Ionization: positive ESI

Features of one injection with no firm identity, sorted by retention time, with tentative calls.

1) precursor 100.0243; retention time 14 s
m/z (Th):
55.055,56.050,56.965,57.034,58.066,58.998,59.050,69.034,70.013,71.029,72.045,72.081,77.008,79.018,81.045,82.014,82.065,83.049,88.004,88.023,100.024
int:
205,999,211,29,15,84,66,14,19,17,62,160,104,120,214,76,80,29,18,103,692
Unknown.

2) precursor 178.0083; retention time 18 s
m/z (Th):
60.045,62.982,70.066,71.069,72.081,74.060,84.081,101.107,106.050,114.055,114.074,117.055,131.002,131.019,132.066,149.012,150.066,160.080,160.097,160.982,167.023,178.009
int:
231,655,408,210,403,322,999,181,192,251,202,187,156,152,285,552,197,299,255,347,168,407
Losses from the precursor: NH3 to 160.982.

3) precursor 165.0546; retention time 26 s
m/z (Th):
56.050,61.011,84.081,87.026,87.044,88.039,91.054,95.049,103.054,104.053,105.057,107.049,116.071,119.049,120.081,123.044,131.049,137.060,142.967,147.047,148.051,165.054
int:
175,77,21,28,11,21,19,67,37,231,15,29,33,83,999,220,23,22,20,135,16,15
Losses from the precursor: C2H2O to 123.044. Low-mass fragments fit 56.050 C3H6N+.

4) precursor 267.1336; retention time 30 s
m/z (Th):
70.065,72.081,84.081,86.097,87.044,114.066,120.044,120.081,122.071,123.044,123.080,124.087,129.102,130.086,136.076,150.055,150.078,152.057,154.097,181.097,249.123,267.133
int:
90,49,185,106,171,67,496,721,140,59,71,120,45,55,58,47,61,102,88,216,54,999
Ion C13H19N2O4+, likely [M+H]+ of C13H18N2O4; structure open. Confidence 0.83.
Chance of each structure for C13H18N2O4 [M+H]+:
  35% 2-(4-aminobutanoylamino)-3-(4-hydroxyphenyl)propanoic acid, NCCCC(=O)NC(Cc1ccc(O)cc1)C(=O)O
  4% CC(CC(N)=O)NC(Cc1ccc(O)cc1)C(=O)O
  61% other
Assigned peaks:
  267.133 C13H19N2O4+ precursor
  249.123 C13H17N2O3+ (loss of H2O)
  181.097 C9H13N2O2+ (loss of C4H6O2)
  150.055 C8H8NO2+
  136.076 C8H10NO+
  130.086 C6H12NO2+
  129.102 C6H13N2O+
  123.080 C8H11O+
  123.044 C7H7O2+
  120.081 C8H10N+
  120.044 C7H6NO+
  87.044 C4H7O2+
  86.097 C5H12N+
  84.081 C5H10N+
  72.081 C4H10N+
  70.065 C4H8N+

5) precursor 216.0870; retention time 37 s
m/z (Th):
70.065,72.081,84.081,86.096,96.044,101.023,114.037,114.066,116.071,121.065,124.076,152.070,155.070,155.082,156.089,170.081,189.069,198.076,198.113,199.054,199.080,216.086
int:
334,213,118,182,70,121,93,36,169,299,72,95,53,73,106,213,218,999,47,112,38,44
Tentatively Succinyl-L-proline, O=C(O)CCC(=O)N1CCCC1C(=O)O (C9H13NO5, [M+H]+). Confidence 0.59.
Chance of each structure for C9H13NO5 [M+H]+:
  59% Succinyl-L-proline, O=C(O)CCC(=O)N1CCCC1C(=O)O
  41% other
Assigned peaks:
  216.086 C9H14NO5+ precursor
  198.076 C9H12NO4+ (loss of H2O)
  170.081 C8H12NO3+ (loss of CH2O2)
  155.070 C8H11O3+ (loss of CH3NO2)
  152.070 C8H10NO2+ (loss of CH2O2 + H2O)
  124.076 C7H10NO+ (loss of C2H4O4)
  121.065 C8H9O+ (loss of CH5NO4)
  116.071 C5H10NO2+
  101.023 C4H5O3+
  96.044 C5H6NO+
  86.096 C5H12N+
  84.081 C5H10N+
  72.081 C4H10N+
  70.065 C4H8N+

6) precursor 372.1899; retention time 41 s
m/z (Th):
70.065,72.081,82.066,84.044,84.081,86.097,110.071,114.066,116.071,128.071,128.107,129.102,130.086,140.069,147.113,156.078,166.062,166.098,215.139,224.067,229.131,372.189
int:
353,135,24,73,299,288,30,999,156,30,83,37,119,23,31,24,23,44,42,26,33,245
Ion C15H26N5O6+, likely [M+H]+ of C15H25N5O6; structure open. Confidence 0.75.
Assigned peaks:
  372.189 C15H26N5O6+ precursor
  215.139 C10H19N2O3+
  166.098 C8H12N3O+
  130.086 C6H12NO2+
  128.107 C7H14NO+
  114.066 C4H8N3O+
  86.097 C5H12N+
  84.081 C5H10N+
  84.044 C4H6NO+
  72.081 C4H10N+
  70.065 C4H8N+

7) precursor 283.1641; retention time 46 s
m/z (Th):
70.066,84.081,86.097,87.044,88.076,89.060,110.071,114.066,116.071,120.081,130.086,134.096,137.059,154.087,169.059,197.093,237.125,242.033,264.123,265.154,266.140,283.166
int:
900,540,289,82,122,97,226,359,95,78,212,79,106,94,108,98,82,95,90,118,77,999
Best ion formula, uncertain: C14H23N2O4+. A better scan would help confirm this. Confidence 0.81.
Assigned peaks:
  283.166 C14H23N2O4+ precursor
  266.140 C14H20NO4+ (loss of NH3)
  265.154 C14H21N2O3+ (loss of H2O)
  197.093 C9H13N2O3+ (loss of C5H10O)
  154.087 C8H12NO2+
  137.059 C8H9O2+
  134.096 C9H12N+
  130.086 C6H12NO2+
  120.081 C8H10N+
  88.076 C4H10NO+
  87.044 C4H7O2+
  86.097 C5H12N+
  84.081 C5H10N+
  70.066 C4H8N+

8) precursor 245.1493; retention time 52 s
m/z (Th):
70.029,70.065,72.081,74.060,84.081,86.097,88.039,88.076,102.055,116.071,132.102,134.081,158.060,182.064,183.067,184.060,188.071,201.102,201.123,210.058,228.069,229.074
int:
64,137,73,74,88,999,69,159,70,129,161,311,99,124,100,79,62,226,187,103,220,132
Ion C11H21N2O4+, likely [M+H]+ of C11H20N2O4; structure open. Confidence 0.78.
Chance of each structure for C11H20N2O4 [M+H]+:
  14% CC(C)CC(N)C(=O)N1CC(O)CC1C(=O)O
  8% isoleucyl-hydroxyproline, CCC(C)C(N)C(=O)N1CC(O)CC1C(=O)O
  78% other
Assigned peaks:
  201.123 C9H17N2O3+ (loss of C2H4O)
  134.081 C5H12NO3+
  132.102 C6H14NO2+
  116.071 C5H10NO2+
  102.055 C4H8NO2+
  88.076 C4H10NO+
  88.039 C3H6NO2+
  86.097 C5H12N+
  84.081 C5H10N+
  74.060 C3H8NO+
  72.081 C4H10N+
  70.065 C4H8N+
  70.029 C3H4NO+
